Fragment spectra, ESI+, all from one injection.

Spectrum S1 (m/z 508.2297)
Peak: 100.0758, Intensity: 270 [C5H10NO+]
Peak: 113.0598, Intensity: 16
Peak: 123.0804, Intensity: 18
Peak: 128.0707, Intensity: 59 [C6H10NO2+]
Peak: 143.0707, Intensity: 35 [C7H11O3+]
Peak: 163.1073, Intensity: 12
Peak: 176.0708, Intensity: 221 [C10H10NO2+]
Peak: 192.0655, Intensity: 47 [C10H10NO3+]
Peak: 208.0605, Intensity: 20
Peak: 221.0924, Intensity: 113 [C11H13N2O3+]
Peak: 222.0764, Intensity: 126 [C11H12NO4+]
Peak: 242.1390, Intensity: 124 [C12H20NO4+]
Peak: 256.1544, Intensity: 12
Peak: 318.1453, Intensity: 14
Peak: 334.1403, Intensity: 38 [C16H20N3O5+ (loss of C8H14O4)]
Peak: 348.1352, Intensity: 12
Peak: 348.1559, Intensity: 177 [C17H22N3O5+ (loss of C7H12O4)]
Peak: 349.1586, Intensity: 21
Peak: 349.1771, Intensity: 13
Peak: 352.1508, Intensity: 79 [C16H22N3O6+ (loss of C8H12O3)]
Peak: 363.1555, Intensity: 22
Peak: 366.1664, Intensity: 570 [C17H24N3O6+ (loss of C7H10O3)]
Peak: 367.1701, Intensity: 78
Peak: 462.2233, Intensity: 18
Peak: 472.2074, Intensity: 38 [C24H30N3O7+ (loss of 2 H2O)]
Peak: 490.2190, Intensity: 176 [C24H32N3O8+ (loss of H2O)]
Peak: 491.2220, Intensity: 29
Peak: 508.2294, Intensity: 1000 [C24H34N3O9+ (precursor)]
Interpretation: Ion formula probably C24H34N3O9+. (p = 0.56). Retention 4.7 min.

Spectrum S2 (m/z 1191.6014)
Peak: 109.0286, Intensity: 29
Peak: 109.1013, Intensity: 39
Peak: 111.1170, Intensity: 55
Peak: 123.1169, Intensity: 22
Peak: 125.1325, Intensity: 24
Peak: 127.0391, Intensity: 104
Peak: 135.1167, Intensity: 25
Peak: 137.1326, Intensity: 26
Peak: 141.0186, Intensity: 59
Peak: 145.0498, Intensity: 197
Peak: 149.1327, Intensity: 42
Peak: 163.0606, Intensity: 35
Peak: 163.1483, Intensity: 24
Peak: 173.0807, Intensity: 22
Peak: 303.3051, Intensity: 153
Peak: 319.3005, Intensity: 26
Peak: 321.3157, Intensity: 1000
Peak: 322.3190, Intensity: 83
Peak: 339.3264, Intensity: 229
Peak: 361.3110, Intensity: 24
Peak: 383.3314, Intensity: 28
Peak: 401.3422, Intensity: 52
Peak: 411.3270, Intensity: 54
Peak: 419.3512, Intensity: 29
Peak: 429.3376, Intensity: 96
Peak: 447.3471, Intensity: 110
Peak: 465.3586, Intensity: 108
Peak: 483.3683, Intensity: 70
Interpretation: By mass alone: 145.0498 C6H9O4+, 141.0186 C6H5O4+, 127.0391 C6H7O3+, 111.1170 C8H15+. No formula scored well. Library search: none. Retention 7.5 min.

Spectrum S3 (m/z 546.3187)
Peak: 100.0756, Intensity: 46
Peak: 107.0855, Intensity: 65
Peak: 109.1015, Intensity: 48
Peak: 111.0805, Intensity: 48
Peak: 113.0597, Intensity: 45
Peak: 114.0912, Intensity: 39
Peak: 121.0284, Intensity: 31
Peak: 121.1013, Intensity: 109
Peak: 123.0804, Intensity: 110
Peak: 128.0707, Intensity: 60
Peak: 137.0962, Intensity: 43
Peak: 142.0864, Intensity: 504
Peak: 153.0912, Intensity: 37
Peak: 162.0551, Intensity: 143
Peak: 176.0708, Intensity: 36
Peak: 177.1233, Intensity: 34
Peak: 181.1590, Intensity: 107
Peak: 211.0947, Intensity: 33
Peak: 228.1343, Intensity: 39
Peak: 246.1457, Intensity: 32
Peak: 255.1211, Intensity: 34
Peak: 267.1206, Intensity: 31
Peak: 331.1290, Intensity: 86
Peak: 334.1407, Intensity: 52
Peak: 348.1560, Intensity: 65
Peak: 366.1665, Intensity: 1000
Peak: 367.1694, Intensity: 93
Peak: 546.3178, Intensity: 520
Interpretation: By mass alone: 142.0864 C7H12NO2+, 128.0707 C6H10NO2+, 123.0804 C8H11O+, 121.1013 C9H13+, 107.0855 C8H11+. Tentative formulas, best first: C29H44N3O7+, score 0.16. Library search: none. Retention 7.9 min.

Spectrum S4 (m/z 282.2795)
Peak: 100.0758, Intensity: 121 [C5H10NO+ (loss of C13H26)]
Peak: 107.0857, Intensity: 126 [C8H11+ (loss of C10H25NO)]
Peak: 109.1013, Intensity: 251 [C8H13+ (loss of C10H23NO)]
Peak: 111.0806, Intensity: 163 [C7H11O+ (loss of C11H25N)]
Peak: 111.1169, Intensity: 199 [C8H15+ (loss of C10H21NO)]
Peak: 114.0915, Intensity: 193 [C6H12NO+ (loss of C12H24)]
Peak: 121.1013, Intensity: 277 [C9H13+ (loss of C9H23NO)]
Peak: 123.0805, Intensity: 115 [C8H11O+ (loss of C10H25N)]
Peak: 123.1169, Intensity: 153 [C9H15+ (loss of C9H21NO)]
Peak: 125.0962, Intensity: 97 [C8H13O+ (loss of C10H23N)]
Peak: 125.1326, Intensity: 96 [C9H17+ (loss of C9H19NO)]
Peak: 128.1071, Intensity: 170 [C7H14NO+ (loss of C11H22)]
Peak: 135.1169, Intensity: 333 [C10H15+ (loss of C8H21NO)]
Peak: 137.1326, Intensity: 73 [C10H17+ (loss of C8H19NO)]
Peak: 139.1119, Intensity: 113 [C9H15O+ (loss of C9H21N)]
Peak: 142.1229, Intensity: 85 [C8H16NO+ (loss of C10H20)]
Peak: 149.1327, Intensity: 293 [C11H17+ (loss of C7H19NO)]
Peak: 151.1482, Intensity: 64 [C11H19+ (loss of C7H17NO)]
Peak: 153.1276, Intensity: 97 [C10H17O+ (loss of C8H19N)]
Peak: 156.1384, Intensity: 73 [C9H18NO+ (loss of C9H18)]
Peak: 163.1483, Intensity: 179
Peak: 165.1640, Intensity: 72 [C12H21+ (loss of C6H15NO)]
Peak: 177.1639, Intensity: 127
Peak: 191.1796, Intensity: 100
Peak: 231.8999, Intensity: 68
Peak: 247.2424, Intensity: 613 [C18H31+ (loss of H2O + NH3)]
Peak: 265.2530, Intensity: 447 [C18H33O+ (loss of NH3)]
Peak: 282.2795, Intensity: 1000 [C18H36NO+ (precursor)]
Interpretation: A weak lead: FA 18:1 amide, C18H35NO, [M+H]+. (p = 0.52). Retention 8.2 min.

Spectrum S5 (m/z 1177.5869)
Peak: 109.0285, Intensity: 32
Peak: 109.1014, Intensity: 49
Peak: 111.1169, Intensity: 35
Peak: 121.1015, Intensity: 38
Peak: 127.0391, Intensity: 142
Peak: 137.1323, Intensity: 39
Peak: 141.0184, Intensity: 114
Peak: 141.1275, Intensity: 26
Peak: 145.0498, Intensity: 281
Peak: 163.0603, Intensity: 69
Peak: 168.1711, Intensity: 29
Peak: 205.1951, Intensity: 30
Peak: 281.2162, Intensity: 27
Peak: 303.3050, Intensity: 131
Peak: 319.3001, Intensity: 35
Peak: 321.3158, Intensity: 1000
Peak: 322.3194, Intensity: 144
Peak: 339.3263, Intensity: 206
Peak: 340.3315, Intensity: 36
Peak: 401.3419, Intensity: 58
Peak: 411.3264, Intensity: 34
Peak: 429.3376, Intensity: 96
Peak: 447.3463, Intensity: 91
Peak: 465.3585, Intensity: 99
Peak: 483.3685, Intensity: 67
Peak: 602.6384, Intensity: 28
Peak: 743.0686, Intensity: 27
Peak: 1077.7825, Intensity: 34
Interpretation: By mass alone: 163.0603 C6H11O5+, 145.0498 C6H9O4+, 141.0184 C6H5O4+, 127.0391 C6H7O3+. No formula scored well. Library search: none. Retention 7.5 min.

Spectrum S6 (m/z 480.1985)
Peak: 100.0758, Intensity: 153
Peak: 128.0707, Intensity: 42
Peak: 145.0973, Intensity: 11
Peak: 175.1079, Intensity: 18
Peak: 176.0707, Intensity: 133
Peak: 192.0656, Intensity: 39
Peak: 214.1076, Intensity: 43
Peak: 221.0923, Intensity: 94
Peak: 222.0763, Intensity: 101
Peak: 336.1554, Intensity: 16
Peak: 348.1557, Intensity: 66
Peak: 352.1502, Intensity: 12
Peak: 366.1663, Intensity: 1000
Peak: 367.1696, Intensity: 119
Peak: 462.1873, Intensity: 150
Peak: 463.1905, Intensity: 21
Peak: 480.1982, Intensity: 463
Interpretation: Losses from the precursor: H2O to 462.1873. Tentative formulas, best first: C23H34N3O4S2+, score 0.59; C22H30N3O9+, score 0.37. If right, neutral C23H33N3O4S2, [M+H]+. Assuming C23H34N3O4S2+: peaks explained: 462.1873 C23H32N3O3S2+, 366.1663 C18H28N3OS2+, 348.1557 C18H26N3S2+, 222.0763 C11H12NO4+, 221.0923 C11H13N2O3+, 214.1076 C10H16NO4+, 176.0707 C10H10NO2+, 128.0707 C6H10NO2+, 100.0758 C5H10NO+. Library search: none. Retention 4.4 min.

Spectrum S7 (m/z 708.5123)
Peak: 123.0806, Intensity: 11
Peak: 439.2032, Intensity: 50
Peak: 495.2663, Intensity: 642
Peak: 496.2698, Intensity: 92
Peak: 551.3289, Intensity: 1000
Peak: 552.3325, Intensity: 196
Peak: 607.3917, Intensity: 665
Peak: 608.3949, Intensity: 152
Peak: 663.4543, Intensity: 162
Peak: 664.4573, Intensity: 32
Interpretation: Losses from the precursor: C2H7N to 663.4543. Tentative formulas, best first: C44H71NO4P+, score 0.15. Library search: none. Retention 8.6 min.

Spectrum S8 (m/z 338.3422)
Peak: 100.0757, Intensity: 100 [C5H10NO+]
Peak: 107.0857, Intensity: 177 [C8H11+]
Peak: 109.1014, Intensity: 310 [C8H13+]
Peak: 111.0806, Intensity: 144 [C7H11O+]
Peak: 111.1171, Intensity: 298 [C8H15+]
Peak: 114.0916, Intensity: 180 [C6H12NO+]
Peak: 121.1011, Intensity: 217 [C9H13+]
Peak: 123.0417, Intensity: 101
Peak: 123.0806, Intensity: 84 [C8H11O+]
Peak: 123.1169, Intensity: 148 [C9H15+]
Peak: 125.0962, Intensity: 121 [C8H13O+]
Peak: 125.1325, Intensity: 95 [C9H17+]
Peak: 128.1072, Intensity: 120 [C7H14NO+]
Peak: 135.1170, Intensity: 288 [C10H15+]
Peak: 137.0575, Intensity: 125
Peak: 137.1326, Intensity: 91 [C10H17+]
Peak: 149.1327, Intensity: 232 [C11H17+ (loss of C11H27NO)]
Peak: 163.1482, Intensity: 168 [C12H19+ (loss of C10H25NO)]
Peak: 170.1541, Intensity: 77 [C10H20NO+ (loss of C12H24)]
Peak: 177.1640, Intensity: 79 [C13H21+ (loss of C9H23NO)]
Peak: 191.1796, Intensity: 105
Peak: 209.0789, Intensity: 239
Peak: 255.8997, Intensity: 79
Peak: 273.9105, Intensity: 76
Peak: 297.1308, Intensity: 81
Peak: 303.3050, Intensity: 433 [C22H39+ (loss of H2O + NH3)]
Peak: 321.3154, Intensity: 500 [C22H41O+ (loss of NH3)]
Peak: 338.3421, Intensity: 1000 [C22H44NO+ (precursor)]
Interpretation: A weak lead: FA 22:1 amide, C22H43NO, [M+H]+. (p = 0.59). Retention 8.3 min.

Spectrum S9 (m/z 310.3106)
Peak: 109.1013, Intensity: 23 [C8H13+]
Peak: 111.1170, Intensity: 14 [C8H15+ (loss of C12H25NO)]
Peak: 121.0624, Intensity: 13
Peak: 121.1012, Intensity: 13
Peak: 123.0417, Intensity: 77
Peak: 123.0806, Intensity: 15 [C8H11O+ (loss of C12H29N)]
Peak: 123.1168, Intensity: 17 [C9H15+ (loss of C11H25NO)]
Peak: 125.0208, Intensity: 11
Peak: 135.1169, Intensity: 8
Peak: 137.0576, Intensity: 28
Peak: 149.1328, Intensity: 13
Peak: 151.1485, Intensity: 10
Peak: 179.0679, Intensity: 21
Peak: 181.0838, Intensity: 73
Peak: 193.0836, Intensity: 17
Peak: 195.0996, Intensity: 9
Peak: 228.2325, Intensity: 343 [C14H30NO+ (loss of C6H10)]
Peak: 229.2361, Intensity: 20
Peak: 237.1100, Intensity: 33
Peak: 251.0889, Intensity: 9
Peak: 251.1259, Intensity: 10
Peak: 253.1049, Intensity: 22
Peak: 253.1413, Intensity: 16
Peak: 269.0999, Intensity: 9
Peak: 269.1364, Intensity: 20
Peak: 270.2797, Intensity: 40 [C17H36NO+ (loss of C3H4)]
Peak: 293.2845, Intensity: 17 [C20H37O+ (loss of NH3)]
Peak: 310.3108, Intensity: 1000 [C20H40NO+ (precursor)]
Interpretation: Ion formula probably C20H40NO+. (p = 0.63). Retention 8.5 min.

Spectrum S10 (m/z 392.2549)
Peak: 120.0809, Intensity: 686
Peak: 121.0842, Intensity: 26
Peak: 132.1021, Intensity: 20
Peak: 233.1652, Intensity: 1000 [C14H21N2O+ (loss of C7H13NO3)]
Peak: 234.1687, Intensity: 69
Peak: 245.1863, Intensity: 112 [C12H25N2O3+ (loss of C9H9NO)]
Peak: 261.1601, Intensity: 141 [C15H21N2O2+ (loss of C6H13NO2)]
Peak: 262.1633, Intensity: 15
Interpretation: [M+H]+ of C21H33N3O4; a weak lead is Phe-Leu-Leu, CC(C)CC(NC(=O)C(CC(C)C)NC(=O)C(N)Cc1ccccc1)C(=O)O or something close to it. Likely class: Polypeptides. (p = 0.53). Retention 4.0 min.
Possible structures for C21H33N3O4 [M+H]+ (probability): Phe-Leu-Leu, CC(C)CC(NC(=O)C(CC(C)C)NC(=O)C(N)Cc1ccccc1)C(=O)O, p=34%; Phe-Leu-Ile, CCC(C)C(NC(=O)C(CC(C)C)NC(=O)C(N)Cc1ccccc1)C(=O)O, p=14%; Phe-Ile-Leu, CCC(C)C(NC(=O)C(N)Cc1ccccc1)C(=O)NC(CC(C)C)C(=O)O, p=8%; Phe-Ile-Ile, CCC(C)C(NC(=O)C(NC(=O)C(N)Cc1ccccc1)C(C)CC)C(=O)O, p=5%; other, p=39%

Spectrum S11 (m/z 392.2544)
Peak: 120.0809, Intensity: 712
Peak: 121.0841, Intensity: 30
Peak: 132.1021, Intensity: 26
Peak: 149.0237, Intensity: 25
Peak: 166.0867, Intensity: 19
Peak: 199.1810, Intensity: 19
Peak: 233.1652, Intensity: 1000 [C14H21N2O+ (loss of C7H13NO3)]
Peak: 234.1687, Intensity: 79
Peak: 245.1863, Intensity: 203 [C12H25N2O3+ (loss of C9H9NO)]
Peak: 246.1895, Intensity: 15
Peak: 261.1601, Intensity: 173 [C15H21N2O2+ (loss of C6H13NO2)]
Peak: 262.1637, Intensity: 11
Peak: 279.1318, Intensity: 15
Interpretation: [M+H]+ of C21H33N3O4; a weak lead is Phe-Leu-Leu, CC(C)CC(NC(=O)C(CC(C)C)NC(=O)C(N)Cc1ccccc1)C(=O)O or something close to it. Likely class: Polypeptides. (p = 0.53). Retention 3.9 min.
Possible structures for C21H33N3O4 [M+H]+ (probability): Phe-Leu-Leu, CC(C)CC(NC(=O)C(CC(C)C)NC(=O)C(N)Cc1ccccc1)C(=O)O, p=34%; Phe-Leu-Ile, CCC(C)C(NC(=O)C(CC(C)C)NC(=O)C(N)Cc1ccccc1)C(=O)O, p=14%; Phe-Ile-Leu, CCC(C)C(NC(=O)C(N)Cc1ccccc1)C(=O)NC(CC(C)C)C(=O)O, p=8%; Phe-Ile-Ile, CCC(C)C(NC(=O)C(NC(=O)C(N)Cc1ccccc1)C(C)CC)C(=O)O, p=5%; other, p=39%

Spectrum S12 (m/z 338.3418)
Peak: 100.0756, Intensity: 81 [C5H10NO+]
Peak: 107.0856, Intensity: 118 [C8H11+]
Peak: 109.1015, Intensity: 268 [C8H13+]
Peak: 111.0806, Intensity: 127 [C7H11O+]
Peak: 111.1170, Intensity: 243 [C8H15+]
Peak: 114.0915, Intensity: 169 [C6H12NO+]
Peak: 121.1012, Intensity: 189 [C9H13+]
Peak: 123.0417, Intensity: 104
Peak: 123.1170, Intensity: 97 [C9H15+]
Peak: 125.0962, Intensity: 108 [C8H13O+]
Peak: 128.1070, Intensity: 115 [C7H14NO+]
Peak: 135.1169, Intensity: 285 [C10H15+]
Peak: 137.0574, Intensity: 82
Peak: 137.1326, Intensity: 70 [C10H17+]
Peak: 139.1118, Intensity: 126 [C9H15O+ (loss of C13H29N)]
Peak: 149.1328, Intensity: 234 [C11H17+ (loss of C11H27NO)]
Peak: 153.1274, Intensity: 81 [C10H17O+ (loss of C12H27N)]
Peak: 156.1383, Intensity: 90 [C9H18NO+ (loss of C13H26)]
Peak: 163.1483, Intensity: 101 [C12H19+ (loss of C10H25NO)]
Peak: 177.1639, Intensity: 141 [C13H21+ (loss of C9H23NO)]
Peak: 198.1856, Intensity: 70 [C12H24NO+ (loss of C10H20)]
Peak: 209.0787, Intensity: 326
Peak: 223.0944, Intensity: 75
Peak: 297.1310, Intensity: 98
Peak: 303.3049, Intensity: 507 [C22H39+ (loss of H2O + NH3)]
Peak: 321.3155, Intensity: 514 [C22H41O+ (loss of NH3)]
Peak: 322.3190, Intensity: 89
Peak: 338.3421, Intensity: 1000 [C22H44NO+ (precursor)]
Interpretation: A weak lead: FA 22:1 amide, C22H43NO, [M+H]+. (p = 0.59). Retention 9.0 min.

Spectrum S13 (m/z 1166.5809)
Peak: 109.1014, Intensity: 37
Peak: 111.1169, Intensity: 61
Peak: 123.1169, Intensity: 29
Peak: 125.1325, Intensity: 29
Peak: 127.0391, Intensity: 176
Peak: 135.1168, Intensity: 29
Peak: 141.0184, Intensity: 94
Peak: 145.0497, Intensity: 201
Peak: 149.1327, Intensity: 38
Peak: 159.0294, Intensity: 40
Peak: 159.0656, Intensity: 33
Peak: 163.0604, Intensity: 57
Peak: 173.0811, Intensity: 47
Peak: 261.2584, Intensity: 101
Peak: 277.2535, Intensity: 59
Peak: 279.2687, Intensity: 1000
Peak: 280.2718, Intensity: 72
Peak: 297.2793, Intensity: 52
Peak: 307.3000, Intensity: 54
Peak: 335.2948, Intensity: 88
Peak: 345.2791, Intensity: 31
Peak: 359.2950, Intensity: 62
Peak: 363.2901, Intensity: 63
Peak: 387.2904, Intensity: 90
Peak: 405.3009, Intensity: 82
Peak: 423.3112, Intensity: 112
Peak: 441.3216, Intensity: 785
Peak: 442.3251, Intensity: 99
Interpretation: By mass alone: 163.0604 C6H11O5+, 145.0497 C6H9O4+, 141.0184 C6H5O4+, 127.0391 C6H7O3+, 111.1169 C8H15+. No formula scored well. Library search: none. Retention 6.9 min.

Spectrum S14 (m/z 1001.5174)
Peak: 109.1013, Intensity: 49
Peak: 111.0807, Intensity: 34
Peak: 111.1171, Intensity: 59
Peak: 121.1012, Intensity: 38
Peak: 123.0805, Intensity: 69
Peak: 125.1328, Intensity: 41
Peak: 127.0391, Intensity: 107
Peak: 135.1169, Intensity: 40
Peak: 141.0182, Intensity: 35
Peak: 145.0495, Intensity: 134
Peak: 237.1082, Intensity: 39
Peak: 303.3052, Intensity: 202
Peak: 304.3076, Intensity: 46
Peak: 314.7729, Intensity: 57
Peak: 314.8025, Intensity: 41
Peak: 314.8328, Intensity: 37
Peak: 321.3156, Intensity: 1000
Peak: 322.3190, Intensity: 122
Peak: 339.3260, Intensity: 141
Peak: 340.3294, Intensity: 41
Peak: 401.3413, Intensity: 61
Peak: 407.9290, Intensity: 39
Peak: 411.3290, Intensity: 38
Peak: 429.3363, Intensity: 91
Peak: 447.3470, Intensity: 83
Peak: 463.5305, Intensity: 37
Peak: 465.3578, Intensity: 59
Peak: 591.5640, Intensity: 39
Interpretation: By mass alone: 127.0391 C6H7O3+, 123.0805 C8H11O+, 111.1171 C8H15+. No formula scored well. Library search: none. Retention 7.5 min.

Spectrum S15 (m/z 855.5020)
Peak: 126.0551, Intensity: 23
Peak: 166.0865, Intensity: 15
Peak: 169.1338, Intensity: 62 [C9H17N2O+]
Peak: 171.1128, Intensity: 13
Peak: 195.1132, Intensity: 30
Peak: 197.1287, Intensity: 111 [C10H17N2O2+]
Peak: 199.1080, Intensity: 27
Peak: 199.1445, Intensity: 25
Peak: 263.1394, Intensity: 273 [C14H19N2O3+]
Peak: 264.1423, Intensity: 14
Peak: 280.1663, Intensity: 33
Peak: 296.1972, Intensity: 106 [C15H26N3O3+]
Peak: 298.1766, Intensity: 156
Peak: 360.1923, Intensity: 1000
Peak: 361.1959, Intensity: 96
Peak: 367.2710, Intensity: 24
Peak: 369.2501, Intensity: 62
Peak: 379.2346, Intensity: 47
Peak: 395.2659, Intensity: 61
Peak: 397.2451, Intensity: 338
Peak: 398.2487, Intensity: 33
Peak: 451.2925, Intensity: 20
Peak: 459.2610, Intensity: 29
Peak: 468.3189, Intensity: 79
Peak: 478.3029, Intensity: 107
Peak: 479.3059, Intensity: 15
Peak: 496.3136, Intensity: 140
Peak: 497.3164, Intensity: 15
Interpretation: [M+H]+ of C43H66N8O10; a weak lead is CC(C)C(NC(=O)C(NC(=O)C1CCCN1C(=O)C(N)C(C)O)C(C)C)C(=O)NC(C(=O)N1CCCC1C(=O)N1CCCC1C(=O)NC(Cc1ccccc1)C(=O)O)C(C)C or something close to it. Likely class: Polypeptides. (p = 0.63). Retention 3.9 min.
Possible structures for C43H66N8O10 [M+H]+ (probability): CC(C)C(NC(=O)C(NC(=O)C1CCCN1C(=O)C(N)C(C)O)C(C)C)C(=O)NC(C(=O)N1CCCC1C(=O)N1CCCC1C(=O)NC(Cc1ccccc1)C(=O)O)C(C)C, p=63%; other, p=37%

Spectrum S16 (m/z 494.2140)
Peak: 100.0758, Intensity: 277 [C5H10NO+]
Peak: 101.0598, Intensity: 18
Peak: 111.0442, Intensity: 20
Peak: 128.0707, Intensity: 68 [C6H10NO2+]
Peak: 145.0973, Intensity: 17
Peak: 148.0757, Intensity: 11
Peak: 175.1079, Intensity: 16
Peak: 176.0708, Intensity: 224 [C10H10NO2+]
Peak: 177.0742, Intensity: 18
Peak: 192.0656, Intensity: 47 [C10H10NO3+]
Peak: 194.0811, Intensity: 10
Peak: 221.0924, Intensity: 154 [C11H13N2O3+]
Peak: 222.0764, Intensity: 140 [C11H12NO4+]
Peak: 228.1234, Intensity: 135 [C11H18NO4+]
Peak: 318.1452, Intensity: 14
Peak: 331.1294, Intensity: 19
Peak: 336.1555, Intensity: 15
Peak: 348.1559, Intensity: 159 [C17H22N3O5+ (loss of C6H10O4)]
Peak: 349.1400, Intensity: 12
Peak: 349.1598, Intensity: 12
Peak: 366.1665, Intensity: 811 [C17H24N3O6+ (loss of C6H8O3)]
Peak: 367.1697, Intensity: 98
Peak: 430.1972, Intensity: 13
Peak: 448.2096, Intensity: 16
Peak: 458.1918, Intensity: 20
Peak: 476.2034, Intensity: 286 [C23H30N3O8+ (loss of H2O)]
Peak: 477.2064, Intensity: 48
Peak: 494.2141, Intensity: 1000 [C23H32N3O9+ (precursor)]
Interpretation: C23H32N3O9+; most likely C23H31N3O9 as [M+H]+. No structure assigned. A better scan would help confirm this. (p = 0.83). Retention 4.5 min.

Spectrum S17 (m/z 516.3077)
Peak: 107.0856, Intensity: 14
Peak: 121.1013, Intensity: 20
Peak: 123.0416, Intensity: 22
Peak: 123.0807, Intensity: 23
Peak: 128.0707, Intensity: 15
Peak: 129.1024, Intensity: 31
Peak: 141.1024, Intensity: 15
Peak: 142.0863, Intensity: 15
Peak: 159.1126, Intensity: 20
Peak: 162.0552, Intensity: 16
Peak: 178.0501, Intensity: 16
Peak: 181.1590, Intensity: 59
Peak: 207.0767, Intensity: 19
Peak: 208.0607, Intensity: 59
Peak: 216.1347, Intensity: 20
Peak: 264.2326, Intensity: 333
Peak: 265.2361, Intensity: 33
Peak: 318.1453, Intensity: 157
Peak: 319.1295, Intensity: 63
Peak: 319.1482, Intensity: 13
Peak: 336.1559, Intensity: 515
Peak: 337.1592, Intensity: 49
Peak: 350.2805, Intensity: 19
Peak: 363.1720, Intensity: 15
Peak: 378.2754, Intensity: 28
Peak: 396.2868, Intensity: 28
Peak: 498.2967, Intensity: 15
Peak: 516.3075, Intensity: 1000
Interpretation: Tentative formulas, best first: C28H42N3O6+, score 0.40. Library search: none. Retention 7.7 min.

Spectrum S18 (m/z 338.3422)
Peak: 100.0756, Intensity: 126 [C5H10NO+]
Peak: 107.0855, Intensity: 134 [C8H11+]
Peak: 109.1014, Intensity: 365 [C8H13+]
Peak: 111.0805, Intensity: 141 [C7H11O+]
Peak: 111.1170, Intensity: 299 [C8H15+]
Peak: 114.0914, Intensity: 149 [C6H12NO+]
Peak: 121.1013, Intensity: 243 [C9H13+]
Peak: 123.0805, Intensity: 124 [C8H11O+]
Peak: 123.1169, Intensity: 232 [C9H15+]
Peak: 125.0964, Intensity: 187 [C8H13O+]
Peak: 128.1071, Intensity: 92 [C7H14NO+]
Peak: 135.1169, Intensity: 451 [C10H15+]
Peak: 137.0572, Intensity: 108
Peak: 137.1324, Intensity: 130 [C10H17+]
Peak: 139.1118, Intensity: 151 [C9H15O+ (loss of C13H29N)]
Peak: 149.1328, Intensity: 282 [C11H17+ (loss of C11H27NO)]
Peak: 151.1481, Intensity: 117 [C11H19+ (loss of C11H25NO)]
Peak: 156.1384, Intensity: 94 [C9H18NO+ (loss of C13H26)]
Peak: 163.1484, Intensity: 120 [C12H19+ (loss of C10H25NO)]
Peak: 191.1795, Intensity: 110
Peak: 209.0785, Intensity: 405
Peak: 233.9004, Intensity: 188
Peak: 255.8993, Intensity: 149
Peak: 297.1316, Intensity: 93
Peak: 303.3048, Intensity: 415 [C22H39+ (loss of H2O + NH3)]
Peak: 321.2783, Intensity: 113
Peak: 321.3153, Intensity: 470 [C22H41O+ (loss of NH3)]
Peak: 338.3420, Intensity: 1000 [C22H44NO+ (precursor)]
Interpretation: A weak lead: FA 22:1 amide, C22H43NO, [M+H]+. (p = 0.58). Retention 8.1 min.

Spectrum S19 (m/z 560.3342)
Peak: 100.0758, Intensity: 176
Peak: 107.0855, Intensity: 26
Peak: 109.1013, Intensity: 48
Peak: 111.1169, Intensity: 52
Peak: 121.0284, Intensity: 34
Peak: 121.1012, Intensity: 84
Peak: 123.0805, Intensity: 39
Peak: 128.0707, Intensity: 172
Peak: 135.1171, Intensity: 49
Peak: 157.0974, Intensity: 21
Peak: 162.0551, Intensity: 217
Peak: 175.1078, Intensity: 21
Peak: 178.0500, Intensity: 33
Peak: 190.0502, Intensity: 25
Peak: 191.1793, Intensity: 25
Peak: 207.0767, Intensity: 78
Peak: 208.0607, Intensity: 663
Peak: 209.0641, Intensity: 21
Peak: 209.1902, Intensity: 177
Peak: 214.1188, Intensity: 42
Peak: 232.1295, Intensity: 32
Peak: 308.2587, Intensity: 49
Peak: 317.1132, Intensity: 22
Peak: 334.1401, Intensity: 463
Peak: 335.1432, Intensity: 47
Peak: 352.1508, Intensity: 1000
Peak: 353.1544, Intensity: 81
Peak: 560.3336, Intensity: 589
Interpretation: By mass alone: 128.0707 C6H10NO2+, 121.1012 C9H13+, 111.1169 C8H15+, 100.0758 C5H10NO+. Tentative formulas, best first: C30H46N3O7+, score 0.21. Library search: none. Retention 8.0 min.

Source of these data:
Organism or sample type: Mycobacterium sp. OK887
Acquired on: Q Exactive
This injection: extract: methanol-water (1:1); method: C18 reverse phase, positive mode, Q Exactive; medium: R2A; strain: Mycobacterium sp. OK887; material: culture supernatant
Title: Populus trees 153 microbial isolates
MassIVE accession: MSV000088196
